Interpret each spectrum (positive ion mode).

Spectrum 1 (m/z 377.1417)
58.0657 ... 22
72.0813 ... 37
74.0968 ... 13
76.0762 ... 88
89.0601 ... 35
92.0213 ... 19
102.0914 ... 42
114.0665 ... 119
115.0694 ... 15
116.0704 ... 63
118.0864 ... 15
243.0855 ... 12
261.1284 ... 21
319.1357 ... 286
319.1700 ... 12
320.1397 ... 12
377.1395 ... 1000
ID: By mass alone: 118.0864 C5H12NO2+, 116.0704 C5H10NO2+, 114.0665 C4H8N3O+, 102.0914 C5H12NO+, 89.0601 C4H9O2+, 76.0762 C3H10NO+, 72.0813 C4H10N+, 58.0657 C3H8N+. It comes off at 1.7 min.

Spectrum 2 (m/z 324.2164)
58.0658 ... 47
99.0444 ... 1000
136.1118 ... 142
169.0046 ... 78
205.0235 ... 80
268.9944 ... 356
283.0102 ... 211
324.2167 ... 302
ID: Composition C18H30NO4+; not identified further. A better scan would help confirm this. It comes off at 1.7 min.
Peak formulas, by exact mass: 324.2167: C18H30NO4+ (precursor) | 136.1118: C9H14N+ | 99.0444: C5H7O2+ | 58.0658: C3H8N+

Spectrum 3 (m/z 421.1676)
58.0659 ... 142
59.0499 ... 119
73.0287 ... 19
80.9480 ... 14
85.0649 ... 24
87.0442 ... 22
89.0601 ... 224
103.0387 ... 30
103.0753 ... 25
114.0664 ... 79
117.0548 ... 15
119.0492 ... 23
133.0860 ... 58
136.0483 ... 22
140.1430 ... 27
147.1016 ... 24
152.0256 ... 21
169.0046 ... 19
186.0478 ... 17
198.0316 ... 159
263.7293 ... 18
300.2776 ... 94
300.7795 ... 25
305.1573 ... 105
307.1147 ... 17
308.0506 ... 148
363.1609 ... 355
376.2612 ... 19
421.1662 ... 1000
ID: By mass alone: 147.1016 C7H15O3+, 133.0860 C6H13O3+, 114.0664 C4H8N3O+, 103.0753 C5H11O2+, 103.0387 C4H7O3+, 89.0601 C4H9O2+, 87.0442 C4H7O2+, 85.0649 C5H9O+, 73.0287 C3H5O2+. Commonly read as 133.0860 (polyethylene glycol unit), 89.0601 (polyethylene glycol unit), though other structures fit. It comes off at 1.7 min.

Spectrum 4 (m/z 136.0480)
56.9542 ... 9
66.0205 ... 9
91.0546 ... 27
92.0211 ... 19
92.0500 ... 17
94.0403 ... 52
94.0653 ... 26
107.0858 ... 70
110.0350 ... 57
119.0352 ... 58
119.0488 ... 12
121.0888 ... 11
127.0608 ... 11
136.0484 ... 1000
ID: Tentative composition C4H7N3NaO+. A better scan would help confirm this. It comes off at 1.7 min.

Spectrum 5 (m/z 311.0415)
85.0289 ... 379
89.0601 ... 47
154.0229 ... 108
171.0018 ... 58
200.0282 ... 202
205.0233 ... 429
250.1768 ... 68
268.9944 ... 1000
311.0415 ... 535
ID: Precursor loses C3H6 to 268.9944. By mass alone: 85.0289 C4H5O2+. It comes off at 1.7 min.

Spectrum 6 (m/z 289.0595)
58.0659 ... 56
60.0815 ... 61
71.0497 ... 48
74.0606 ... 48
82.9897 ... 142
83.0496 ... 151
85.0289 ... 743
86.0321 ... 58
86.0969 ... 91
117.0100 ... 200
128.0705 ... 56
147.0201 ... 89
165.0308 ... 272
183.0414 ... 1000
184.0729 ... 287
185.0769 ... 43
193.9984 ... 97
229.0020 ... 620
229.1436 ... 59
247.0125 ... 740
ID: Precursor loses C3H6 to 247.0125. By mass alone: 128.0705 C6H10NO2+, 86.0969 C5H12N+, 85.0289 C4H5O2+, 83.0496 C5H7O+. Commonly read as 85.0289 (the acylcarnitine marker), though other structures fit. It comes off at 1.7 min.

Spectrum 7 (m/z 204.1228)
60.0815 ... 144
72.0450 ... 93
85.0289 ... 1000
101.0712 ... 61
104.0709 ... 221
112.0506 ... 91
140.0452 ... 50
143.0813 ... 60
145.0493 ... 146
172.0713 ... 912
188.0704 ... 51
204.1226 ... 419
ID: Tentatively Acetylcarnitine, CC(=O)OC(CC(=O)O)C[N+](C)(C)C or a related isomer (C9H18NO4, [M]+). It comes off at 1.7 min.
Structure candidates for C9H18NO4 [M+H]+, most likely first: 30% Acetylcarnitine, CC(=O)OC(CC(=O)O)C[N+](C)(C)C | 70% not listed
Peak formulas, by exact mass: 204.1226: C9H18NO4+ (precursor) | 145.0493: C6H9O4+ | 104.0709: C4H10NO2+ | 85.0289: C4H5O2+ | 72.0450: C3H6NO+ | 60.0815: C3H10N+

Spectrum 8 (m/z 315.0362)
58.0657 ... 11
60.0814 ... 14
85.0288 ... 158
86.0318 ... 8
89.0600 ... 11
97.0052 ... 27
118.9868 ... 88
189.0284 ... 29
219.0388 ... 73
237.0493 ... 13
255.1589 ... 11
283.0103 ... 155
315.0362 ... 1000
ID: C7H18NaO8P2+; most likely C7H18O8P2 as [M+Na]+. No structure assigned. It comes off at 1.7 min.
Peak formulas, by exact mass: 315.0362: C7H18NaO8P2+ (precursor) | 219.0388: C6H13NaO5P+ | 189.0284: C5H11NaO4P+ | 118.9868: CH5NaO3P+ | 89.0600: C4H9O2+ | 85.0288: C4H5O2+

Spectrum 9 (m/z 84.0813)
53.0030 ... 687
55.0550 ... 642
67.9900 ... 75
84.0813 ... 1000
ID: Tentative composition C5H10N+. It comes off at 1.8 min.

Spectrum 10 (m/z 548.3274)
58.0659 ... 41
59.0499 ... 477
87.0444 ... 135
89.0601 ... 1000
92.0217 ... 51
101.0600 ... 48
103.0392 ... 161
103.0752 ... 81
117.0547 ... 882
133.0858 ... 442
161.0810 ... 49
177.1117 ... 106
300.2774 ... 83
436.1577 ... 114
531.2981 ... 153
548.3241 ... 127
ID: Likely COC(=O)COCCOCCOCCOCCOCCOCCOCCOCCOCCOCCO (C23H46O13, [M+NH4]+). Class: Carboxylic acids and derivatives. It comes off at 1.8 min.
Structure candidates for C23H46O13 [M+NH4]+, most likely first: 70% COC(=O)COCCOCCOCCOCCOCCOCCOCCOCCOCCOCCO | 4% O=C(O)CCOCCOCCOCCOCCOCCOCCOCCOCCOCCOCCO | 26% not listed
Peak formulas, by exact mass: 548.3241: C23H50NO13+ (precursor) | 177.1117: C8H17O4+ from *CCOCCOCCOCCO | 161.0810: C7H13O4+ | 133.0858: C6H13O3+ from *CCOCCOCCO | 117.0547: C5H9O3+ | 103.0752: C5H11O2+ | 103.0392: C4H7O3+ | 101.0600: C5H9O2+ | 89.0601: C4H9O2+ from *CCOCCO | 87.0444: C4H7O2+ | 59.0499: C3H7O+

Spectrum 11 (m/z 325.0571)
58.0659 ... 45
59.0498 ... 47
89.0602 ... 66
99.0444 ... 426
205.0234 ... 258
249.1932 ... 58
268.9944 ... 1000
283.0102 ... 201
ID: Precursor loses C3H6 to 283.0102, C4H8 to 268.9944. By mass alone: 99.0444 C5H7O2+, 89.0602 C4H9O2+. It comes off at 1.8 min.

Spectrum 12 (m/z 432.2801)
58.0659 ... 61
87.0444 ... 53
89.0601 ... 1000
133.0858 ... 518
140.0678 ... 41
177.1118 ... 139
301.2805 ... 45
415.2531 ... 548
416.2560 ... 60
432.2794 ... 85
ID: [M+NH4]+ of C18H38O10; best candidate, uncertain: Nonaethylene glycol, OCCOCCOCCOCCOCCOCCOCCOCCOCCO. Class: Organooxygen compounds. It comes off at 1.8 min.
Structure candidates for C18H38O10 [M+NH4]+, most likely first: 69% Nonaethylene glycol, OCCOCCOCCOCCOCCOCCOCCOCCOCCO | 31% not listed
Peak formulas, by exact mass: 432.2794: C18H42NO10+ (precursor) | 177.1118: C8H17O4+ | 133.0858: C6H13O3+ | 89.0601: C4H9O2+ | 87.0444: C4H7O2+

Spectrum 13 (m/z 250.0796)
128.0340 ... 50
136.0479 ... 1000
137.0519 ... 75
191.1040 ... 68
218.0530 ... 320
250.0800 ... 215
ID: Tentative composition C9H13N3NaO4+. It comes off at 1.8 min.
Peak formulas, by exact mass: 250.0800: C9H13N3NaO4+ (precursor) | 136.0479: C4H7N3NaO+ | 128.0340: C5H6NO3+

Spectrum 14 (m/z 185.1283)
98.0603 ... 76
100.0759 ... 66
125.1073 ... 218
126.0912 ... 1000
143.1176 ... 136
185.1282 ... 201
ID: C9H17N2O2+; most likely C9H16N2O2 as [M+H]+. No structure assigned. It comes off at 1.8 min.
Structure candidates for C9H16N2O2 [M+H]+, most likely first: 44% N-[3-(2-oxopyrrolidin-1-yl)propyl]acetamide, CC(=O)NCCCN1CCCC1=O | 56% not listed
Peak formulas, by exact mass: 185.1282: C9H17N2O2+ (precursor) | 143.1176: C7H15N2O+ | 126.0912: C7H12NO+ | 125.1073: C7H13N2+ | 100.0759: C5H10NO+ | 98.0603: C5H8NO+

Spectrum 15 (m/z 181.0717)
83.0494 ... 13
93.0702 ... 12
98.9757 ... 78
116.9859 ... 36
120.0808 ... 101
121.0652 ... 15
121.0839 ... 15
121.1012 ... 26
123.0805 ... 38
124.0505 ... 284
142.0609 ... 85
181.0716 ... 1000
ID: [M+H]+ of C7H8N4O2; best candidate, uncertain: Theophylline, Cn1c(=O)c2[nH]cnc2n(C)c1=O. It comes off at 1.8 min.
Structure candidates for C7H8N4O2 [M+H]+, most likely first: 56% Theophylline, Cn1c(=O)c2[nH]cnc2n(C)c1=O | 13% Paraxanthine, Cn1c(O)nc2ncn(C)c2c1=O | 5% 1,9-dimethyl-3H-purine-2,6-dione, Cn1c(=O)[nH]c2c(ncn2C)c1=O | 26% not listed
Peak formulas, by exact mass: 181.0716: C7H9N4O2+ (precursor) | 142.0609: C5H8N3O2+ | 124.0505: C5H6N3O+ | 83.0494: C5H7O+

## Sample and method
Species: Homo sapiens
MS platform: Q-Exactive MS
Study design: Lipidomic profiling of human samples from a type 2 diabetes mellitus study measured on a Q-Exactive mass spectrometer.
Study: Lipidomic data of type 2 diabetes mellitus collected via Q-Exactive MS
Tags: metabolomics
Accession: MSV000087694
